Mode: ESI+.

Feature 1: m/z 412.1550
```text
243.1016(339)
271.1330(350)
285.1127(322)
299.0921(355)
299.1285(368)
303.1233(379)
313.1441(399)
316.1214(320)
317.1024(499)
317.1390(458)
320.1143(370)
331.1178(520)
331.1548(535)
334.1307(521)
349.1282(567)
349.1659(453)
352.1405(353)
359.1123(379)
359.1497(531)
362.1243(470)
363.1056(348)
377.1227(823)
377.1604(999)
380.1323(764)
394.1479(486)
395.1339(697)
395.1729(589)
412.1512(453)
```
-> Reads as metal adduct ion. (p = 0.62). Retention time: 217 s.

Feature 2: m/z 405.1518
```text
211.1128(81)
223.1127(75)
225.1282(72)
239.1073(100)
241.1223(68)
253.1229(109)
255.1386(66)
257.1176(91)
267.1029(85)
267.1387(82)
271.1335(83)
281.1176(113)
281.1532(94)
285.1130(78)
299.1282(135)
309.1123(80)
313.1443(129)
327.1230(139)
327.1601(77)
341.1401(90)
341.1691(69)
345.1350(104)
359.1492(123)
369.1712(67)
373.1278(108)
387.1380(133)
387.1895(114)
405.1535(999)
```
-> Reads as calcium adduct ion (CaC15H29N2O8+). (p = 0.69). Retention time: 250 s.

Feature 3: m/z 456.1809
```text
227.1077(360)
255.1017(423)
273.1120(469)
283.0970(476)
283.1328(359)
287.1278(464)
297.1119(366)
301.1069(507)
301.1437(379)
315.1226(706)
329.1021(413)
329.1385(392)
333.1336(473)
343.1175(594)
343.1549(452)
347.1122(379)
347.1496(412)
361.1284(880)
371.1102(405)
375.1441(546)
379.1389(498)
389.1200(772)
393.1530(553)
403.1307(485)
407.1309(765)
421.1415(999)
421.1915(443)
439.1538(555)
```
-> Reads as metal adduct ion. (p = 0.55). Retention time: 242 s.

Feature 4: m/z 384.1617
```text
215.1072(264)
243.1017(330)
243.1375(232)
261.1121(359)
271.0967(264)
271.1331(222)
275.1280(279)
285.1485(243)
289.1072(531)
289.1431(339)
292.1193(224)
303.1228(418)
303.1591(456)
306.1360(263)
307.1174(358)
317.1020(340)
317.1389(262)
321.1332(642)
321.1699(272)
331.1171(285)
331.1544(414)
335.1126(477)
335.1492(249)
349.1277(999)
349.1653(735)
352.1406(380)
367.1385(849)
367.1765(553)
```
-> Reads as calcium adduct ion (CaC13H32N2O6S+). (p = 0.72). Retention time: 241 s.

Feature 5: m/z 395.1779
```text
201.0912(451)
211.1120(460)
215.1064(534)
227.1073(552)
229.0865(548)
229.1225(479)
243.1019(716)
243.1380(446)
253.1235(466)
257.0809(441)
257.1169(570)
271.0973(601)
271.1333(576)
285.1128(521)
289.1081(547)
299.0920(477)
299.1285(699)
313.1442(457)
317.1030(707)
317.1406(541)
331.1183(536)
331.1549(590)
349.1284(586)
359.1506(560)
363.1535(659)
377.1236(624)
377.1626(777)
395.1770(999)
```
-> Reads as calcium adduct ion (CaC16H35O6S+). (p = 0.66). Retention time: 220 s.

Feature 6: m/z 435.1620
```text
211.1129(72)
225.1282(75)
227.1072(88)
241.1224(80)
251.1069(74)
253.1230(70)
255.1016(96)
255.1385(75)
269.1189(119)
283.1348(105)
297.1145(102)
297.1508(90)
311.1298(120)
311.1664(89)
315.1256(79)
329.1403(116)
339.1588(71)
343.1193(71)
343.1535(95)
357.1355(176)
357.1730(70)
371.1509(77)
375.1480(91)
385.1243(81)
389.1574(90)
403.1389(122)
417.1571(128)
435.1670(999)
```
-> Reads as metal adduct ion. (p = 0.58). Retention time: 255 s.

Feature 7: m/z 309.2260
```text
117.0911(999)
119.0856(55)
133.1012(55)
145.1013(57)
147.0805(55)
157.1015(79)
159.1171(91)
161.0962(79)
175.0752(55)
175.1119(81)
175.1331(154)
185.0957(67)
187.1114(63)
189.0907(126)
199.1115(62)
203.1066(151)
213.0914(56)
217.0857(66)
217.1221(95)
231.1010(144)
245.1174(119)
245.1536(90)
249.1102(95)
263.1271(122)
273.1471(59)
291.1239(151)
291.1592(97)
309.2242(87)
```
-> Ion C15H33O6+, likely [M+H]+ of C15H32O6; structure open. This scan alone may not settle the call. (p = 0.82). Retention time: 228 s.
Peaks:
117.0911 = C6H13O2+
119.0856 = C9H11+
133.1012 = C10H13+
145.1013 = C11H13+
147.0805 = C10H11O+
157.1015 = C12H13+
159.1171 = C12H15+
161.0962 = C11H13O+
175.1331 = C9H19O3+
309.2242 = precursor

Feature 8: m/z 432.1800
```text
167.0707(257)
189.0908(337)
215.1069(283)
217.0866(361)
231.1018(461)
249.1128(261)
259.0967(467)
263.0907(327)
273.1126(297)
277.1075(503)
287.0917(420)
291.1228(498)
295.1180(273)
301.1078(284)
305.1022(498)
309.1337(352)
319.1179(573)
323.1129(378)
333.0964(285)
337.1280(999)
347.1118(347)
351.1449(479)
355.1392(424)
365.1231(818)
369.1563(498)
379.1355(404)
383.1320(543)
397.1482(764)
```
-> Reads as metal adduct ion. (p = 0.63). Retention time: 246 s.

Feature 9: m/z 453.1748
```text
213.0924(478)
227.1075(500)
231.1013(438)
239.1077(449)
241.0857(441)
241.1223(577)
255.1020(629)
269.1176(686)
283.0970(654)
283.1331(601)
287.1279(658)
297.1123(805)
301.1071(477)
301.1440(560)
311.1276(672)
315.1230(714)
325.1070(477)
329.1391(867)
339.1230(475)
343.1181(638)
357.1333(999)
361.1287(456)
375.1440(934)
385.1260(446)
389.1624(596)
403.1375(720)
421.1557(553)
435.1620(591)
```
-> Ion C22H29O10+, likely [M+H]+ of C22H28O10; structure open. (p = 0.84). Retention time: 243 s.
Peaks:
227.1075 = C15H15O2+
231.1013 = C14H15O3+
239.1077 = C16H15O2+
241.0857 = C15H13O3+
241.1223 = C16H17O2+
255.1020 = C16H15O3+
269.1176 = C17H17O3+
283.1331 = C18H19O3+
287.1279 = C17H19O4+
301.1071 = C17H17O5+
301.1440 = C18H21O4+
311.1276 = C19H19O4+
315.1230 = C18H19O5+
325.1070 = C19H17O5+
329.1391 = C19H21O5+
339.1230 = C20H19O5+
343.1181 = C19H19O6+
357.1333 = C20H21O6+ (loss of C2H8O4)
361.1287 = C19H21O7+ (loss of C3H8O3)
375.1440 = C20H23O7+ (loss of C2H6O3)
403.1375 = C21H23O8+ (loss of CH6O2)

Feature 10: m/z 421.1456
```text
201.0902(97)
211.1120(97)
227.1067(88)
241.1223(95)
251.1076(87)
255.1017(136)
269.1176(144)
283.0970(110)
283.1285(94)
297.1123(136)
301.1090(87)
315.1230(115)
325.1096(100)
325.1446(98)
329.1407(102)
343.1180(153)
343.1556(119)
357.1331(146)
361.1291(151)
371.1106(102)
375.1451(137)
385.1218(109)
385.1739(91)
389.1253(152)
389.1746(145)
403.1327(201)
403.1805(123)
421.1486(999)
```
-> Tentative composition C19H26NaO9+. Another ion of the same compound would help confirm this. Retention time: 225 s.

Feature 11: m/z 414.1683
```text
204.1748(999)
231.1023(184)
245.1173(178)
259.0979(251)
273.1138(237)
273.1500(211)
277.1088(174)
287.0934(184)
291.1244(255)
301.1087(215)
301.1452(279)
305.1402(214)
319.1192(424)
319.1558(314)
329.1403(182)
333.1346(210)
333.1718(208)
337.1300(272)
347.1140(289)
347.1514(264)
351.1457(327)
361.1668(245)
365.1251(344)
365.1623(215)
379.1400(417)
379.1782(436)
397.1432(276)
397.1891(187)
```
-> Reads as metal adduct ion. (p = 0.67). Retention time: 255 s.

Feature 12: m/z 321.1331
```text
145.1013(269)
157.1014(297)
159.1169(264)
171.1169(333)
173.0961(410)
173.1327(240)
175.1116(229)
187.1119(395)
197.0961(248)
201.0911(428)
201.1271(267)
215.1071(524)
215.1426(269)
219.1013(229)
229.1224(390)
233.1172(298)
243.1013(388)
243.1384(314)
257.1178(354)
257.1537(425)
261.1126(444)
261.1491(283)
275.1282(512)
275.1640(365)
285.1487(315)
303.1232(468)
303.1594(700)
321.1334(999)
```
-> Ion formula C17H21O6+; adduct and structure open. (p = 1.00). Retention time: 254 s.
Peaks:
145.1013 = C11H13+
157.1014 = C12H13+
159.1169 = C12H15+
171.1169 = C13H15+
173.0961 = C12H13O+
173.1327 = C13H17+
175.1116 = C12H15O+
187.1119 = C13H15O+
197.0961 = C14H13O+
201.0911 = C13H13O2+
201.1271 = C14H17O+
215.1071 = C14H15O2+
215.1426 = C15H19O+
219.1013 = C13H15O3+
229.1224 = C15H17O2+ (loss of C2H4O4)
233.1172 = C14H17O3+ (loss of C3H4O3)
243.1013 = C15H15O3+ (loss of C2H6O3)
243.1384 = C16H19O2+ (loss of CH2O4)
257.1178 = C16H17O3+ (loss of CH2O2 + H2O)
261.1126 = C15H17O4+ (loss of C2H4O2)
275.1282 = C16H19O4+ (loss of CH2O2)
303.1232 = C17H19O5+ (loss of H2O)
321.1334 = precursor

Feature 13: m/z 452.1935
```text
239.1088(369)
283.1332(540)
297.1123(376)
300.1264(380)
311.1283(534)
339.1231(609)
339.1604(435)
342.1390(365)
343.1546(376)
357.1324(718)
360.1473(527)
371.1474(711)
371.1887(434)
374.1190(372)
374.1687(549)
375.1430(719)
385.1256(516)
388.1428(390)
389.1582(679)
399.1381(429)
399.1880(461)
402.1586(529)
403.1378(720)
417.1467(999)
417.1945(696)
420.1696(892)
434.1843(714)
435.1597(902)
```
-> Tentative composition C22H30NO9+. Another ion of the same compound would help confirm this. Retention time: 252 s.

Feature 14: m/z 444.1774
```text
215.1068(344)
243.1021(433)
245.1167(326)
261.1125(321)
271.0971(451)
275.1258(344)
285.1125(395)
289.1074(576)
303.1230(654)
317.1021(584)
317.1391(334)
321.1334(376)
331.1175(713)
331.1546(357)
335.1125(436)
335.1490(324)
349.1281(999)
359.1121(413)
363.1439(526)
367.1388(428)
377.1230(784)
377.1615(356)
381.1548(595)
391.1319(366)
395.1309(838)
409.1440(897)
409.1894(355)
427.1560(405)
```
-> Reads as metal adduct ion. (p = 0.62). Retention time: 248 s.

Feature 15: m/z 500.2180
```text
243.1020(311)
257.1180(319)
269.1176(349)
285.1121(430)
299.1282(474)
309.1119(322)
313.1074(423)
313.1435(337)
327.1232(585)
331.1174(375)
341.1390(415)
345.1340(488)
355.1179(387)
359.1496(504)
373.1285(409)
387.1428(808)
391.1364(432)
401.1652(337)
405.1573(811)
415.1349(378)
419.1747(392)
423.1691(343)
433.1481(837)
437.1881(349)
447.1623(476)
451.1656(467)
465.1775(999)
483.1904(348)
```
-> Neutral losses: NH3 to 483.1904. No confident formula. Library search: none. Retention time: 253 s.

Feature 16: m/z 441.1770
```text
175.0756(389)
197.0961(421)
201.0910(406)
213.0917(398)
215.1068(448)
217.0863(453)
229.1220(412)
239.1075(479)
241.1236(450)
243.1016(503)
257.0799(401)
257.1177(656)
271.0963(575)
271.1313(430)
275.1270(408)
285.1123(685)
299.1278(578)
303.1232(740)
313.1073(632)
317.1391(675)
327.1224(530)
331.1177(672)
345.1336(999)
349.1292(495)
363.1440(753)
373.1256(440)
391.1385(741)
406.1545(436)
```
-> Ion C21H29O10+, likely [M+H]+ of C21H28O10; structure open. (p = 0.89). Retention time: 245 s.
Peaks:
175.0756 = C11H11O2+
197.0961 = C14H13O+
201.0910 = C13H13O2+
213.0917 = C14H13O2+
215.1068 = C14H15O2+
217.0863 = C13H13O3+
229.1220 = C15H17O2+
239.1075 = C16H15O2+
241.1236 = C16H17O2+
243.1016 = C15H15O3+
257.1177 = C16H17O3+
275.1270 = C16H19O4+
299.1278 = C18H19O4+
303.1232 = C17H19O5+
313.1073 = C18H17O5+
317.1391 = C18H21O5+
327.1224 = C19H19O5+
331.1177 = C18H19O6+
345.1336 = C19H21O6+ (loss of C2H8O4)
349.1292 = C18H21O7+ (loss of C3H8O3)
363.1440 = C19H23O7+ (loss of C2H6O3)
391.1385 = C20H23O8+ (loss of CH6O2)

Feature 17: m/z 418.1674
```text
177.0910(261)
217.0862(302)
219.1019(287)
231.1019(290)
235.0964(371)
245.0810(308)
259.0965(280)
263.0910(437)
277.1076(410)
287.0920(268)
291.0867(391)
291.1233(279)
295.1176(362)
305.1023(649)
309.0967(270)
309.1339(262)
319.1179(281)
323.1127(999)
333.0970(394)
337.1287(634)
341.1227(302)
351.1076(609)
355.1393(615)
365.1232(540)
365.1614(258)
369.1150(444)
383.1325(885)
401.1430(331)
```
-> Reads as metal adduct ion. (p = 0.62). Retention time: 215 s.

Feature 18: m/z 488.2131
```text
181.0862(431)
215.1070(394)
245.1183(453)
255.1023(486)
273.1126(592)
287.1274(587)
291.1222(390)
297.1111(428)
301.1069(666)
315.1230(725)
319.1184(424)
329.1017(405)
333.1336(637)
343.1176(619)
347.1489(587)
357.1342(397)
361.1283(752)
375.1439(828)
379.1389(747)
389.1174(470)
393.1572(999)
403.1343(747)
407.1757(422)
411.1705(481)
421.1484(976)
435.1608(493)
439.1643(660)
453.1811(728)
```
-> Tentative composition C22H34NO11+. (p = 0.78). Retention time: 259 s.
Peaks:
181.0862 = C10H13O3+
215.1070 = C14H15O2+
245.1183 = C15H17O3+
255.1023 = C16H15O3+
291.1222 = C16H19O5+
343.1176 = C19H19O6+
347.1489 = C19H23O6+
357.1342 = C20H21O6+
361.1283 = C19H21O7+
375.1439 = C20H23O7+
379.1389 = C19H23O8+
421.1484 = C21H25O9+ (loss of CH9NO2)

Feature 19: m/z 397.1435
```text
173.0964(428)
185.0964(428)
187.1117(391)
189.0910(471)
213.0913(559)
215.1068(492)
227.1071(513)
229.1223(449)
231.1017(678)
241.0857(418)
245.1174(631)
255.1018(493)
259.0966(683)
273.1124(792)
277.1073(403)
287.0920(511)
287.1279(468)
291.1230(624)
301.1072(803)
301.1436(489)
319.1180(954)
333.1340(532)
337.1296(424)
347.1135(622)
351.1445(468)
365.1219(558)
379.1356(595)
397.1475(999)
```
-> Reads as calcium adduct ion (CaC14H31NO7S+). (p = 0.70). Retention time: 229 s.

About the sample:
Source given for the study: environmental samples
MS platform: Q Exactive
This injection: setting: Station M; method: C18 reverse phase, Q Exactive, positive ESI; extract: solid phase extraction (PPL), methanol; material: dissolved organic matter from seawater (PPL extract)
Data set: Lab ETNP 2017 and 2018
Keywords: DOM, marine metabolomes
